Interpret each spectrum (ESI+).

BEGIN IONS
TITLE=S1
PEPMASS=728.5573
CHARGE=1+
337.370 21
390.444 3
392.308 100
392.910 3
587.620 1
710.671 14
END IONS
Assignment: Tentatively the lipid PE 36:1 (C41H80NO8P, [M+H-H2O]+). (p = 0.53). RT 1327 s.

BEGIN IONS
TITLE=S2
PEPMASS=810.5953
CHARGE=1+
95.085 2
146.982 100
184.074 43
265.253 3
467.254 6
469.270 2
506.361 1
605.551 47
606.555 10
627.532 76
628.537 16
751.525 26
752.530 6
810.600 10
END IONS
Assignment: The ion is C44H86NNaO8P+. This scan alone may not settle the call. (p = 0.91). RT 1323 s.
Assigned peaks: m/z 810.600 precursor; m/z 751.525 C41H77NaO8P+ (C3H9N lost); m/z 605.551 C39H73O4+; m/z 467.254 C23H41NaO6P+; m/z 146.982 C2H5NaO4P+

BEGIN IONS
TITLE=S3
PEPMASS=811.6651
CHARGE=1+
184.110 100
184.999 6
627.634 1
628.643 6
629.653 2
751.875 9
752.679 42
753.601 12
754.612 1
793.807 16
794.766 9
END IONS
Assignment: Probably SM 42:3;O2, C47H91N2O6P, as [M+H]+. This scan alone may not settle the call. (p = 0.75). RT 1329 s.
Assigned peaks: m/z 753.601 C44H84NO6P+•; m/z 184.999 C7H6O4P+; m/z 184.110 C6H19NO3P+

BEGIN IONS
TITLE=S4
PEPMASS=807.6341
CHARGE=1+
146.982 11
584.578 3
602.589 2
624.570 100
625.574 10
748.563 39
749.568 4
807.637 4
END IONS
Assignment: Tentatively the lipid SM 40:2;O2 (C45H89N2O6P, [M+Na]+). (p = 0.51). RT 1338 s.
Assigned peaks: m/z 807.637 precursor; m/z 748.563 C42H80NNaO6P+ (C3H9N lost); m/z 146.982 C2H5NaO4P+

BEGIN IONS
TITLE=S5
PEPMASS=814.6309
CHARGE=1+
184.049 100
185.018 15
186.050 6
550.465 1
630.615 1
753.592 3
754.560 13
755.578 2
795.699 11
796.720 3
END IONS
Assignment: The ion is C46H89NO8P+. Class: Glycerophospholipids. This scan alone may not settle the call. (p = 0.92). RT 1329 s.

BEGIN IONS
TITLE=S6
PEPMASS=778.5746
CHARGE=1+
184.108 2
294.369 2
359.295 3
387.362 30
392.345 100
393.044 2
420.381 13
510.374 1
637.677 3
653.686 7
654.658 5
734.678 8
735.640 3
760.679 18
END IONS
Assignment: The ion is C45H81NO7P+. Class: Glycerophospholipids. This scan alone may not settle the call. (p = 0.98). RT 1347 s.
Assigned peaks: m/z 387.362 C27H47O+

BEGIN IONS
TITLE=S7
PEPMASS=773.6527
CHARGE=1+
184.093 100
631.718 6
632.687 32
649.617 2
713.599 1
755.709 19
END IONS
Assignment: Best ion formula, uncertain: C44H90N2O6P+. This scan alone may not settle the call. RT 1350 s.

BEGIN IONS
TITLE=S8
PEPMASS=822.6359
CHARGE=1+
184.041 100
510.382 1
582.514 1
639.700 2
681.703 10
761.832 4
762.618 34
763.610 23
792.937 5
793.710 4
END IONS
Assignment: Best ion formula, uncertain: C48H89NO7P+. This scan alone may not settle the call. RT 1340 s.

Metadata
MS platform: LTQ Velos ETD
Method: LC-MS/MS lipidomics, positive mode
Run type: pooled QC
Data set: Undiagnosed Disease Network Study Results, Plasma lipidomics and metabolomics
